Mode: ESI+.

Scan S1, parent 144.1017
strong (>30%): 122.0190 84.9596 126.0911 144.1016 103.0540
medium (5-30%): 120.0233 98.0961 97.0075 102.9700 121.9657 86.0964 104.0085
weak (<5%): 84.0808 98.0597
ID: Best ion formula, uncertain: C7H14NO2+. Much of the strong signal is not assigned to this ion. Observed at 0.6 min.

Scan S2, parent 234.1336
strong (>30%): 104.0705 [C4H10NO2+]
medium (5-30%): 216.1231 [C10H18NO4+ loss of H2O] 72.0447 [C3H6NO+] 207.5731 92.8249 68.3120 91.7342 90.1930 55.8767
ID: Tentatively Hopantenic acid, CC(C)(CO)C(O)C(=O)NCCCC(=O)O or a related isomer (C10H19NO5, [M+H]+). Observed at 1.6 min.
Possible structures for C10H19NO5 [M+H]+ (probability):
  0.41 Hopantenic acid, CC(C)(CO)C(O)C(=O)NCCCC(=O)O
  0.04 Methyl pantothenate, COC(=O)CCNC(=O)C(O)C(C)(C)CO
  0.55 not listed

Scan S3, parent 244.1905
strong (>30%): 130.0858 [C6H12NO2+] 112.0753 [C6H10NO+] 84.0809 [C5H10N+]
medium (5-30%): 244.1899 [C13H26NO3+ precursor] 86.0964 [C5H12N+] 168.7972 137.9364 182.0115 190.0562 86.9359 194.1627 62.0323
ID: Ion C13H26NO3+, likely [M+H]+ of C13H25NO3; structure open. Observed at 2.9 min.

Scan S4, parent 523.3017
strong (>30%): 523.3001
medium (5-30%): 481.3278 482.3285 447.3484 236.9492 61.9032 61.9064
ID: The ion is C30H44NaO6+. Another ion of the same compound would help confirm this. Observed at 5.4 min.

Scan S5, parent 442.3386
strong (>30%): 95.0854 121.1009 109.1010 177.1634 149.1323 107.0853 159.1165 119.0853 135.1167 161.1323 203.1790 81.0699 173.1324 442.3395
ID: The ion is C29H45O3+. What was isolated is the M+1 isotope of that ion. Observed at 5.4 min.

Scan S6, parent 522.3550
strong (>30%): 481.3275 [C24H50O7P+ loss of C2H3N] 480.3166
medium (5-30%): 482.3328 340.7919
weak (<5%): 182.9103 248.2988 89.0774 400.3632 193.1295 248.8558 116.1554 135.8298 50.9736 60.9357
ID: Best ion formula, uncertain: C26H53NO7P+. This scan alone may not settle the call. Observed at 6.1 min.

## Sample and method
Sample origin: Rattus norvegicus
MS platform: Q Exactive
Sample metadata: extract: 50% MeOH; material: cecum; method: C18 reverse phase, positive mode, Q Exactive; setting: site MI
Dataset: CMI - SEED - Cecum Metabolomics
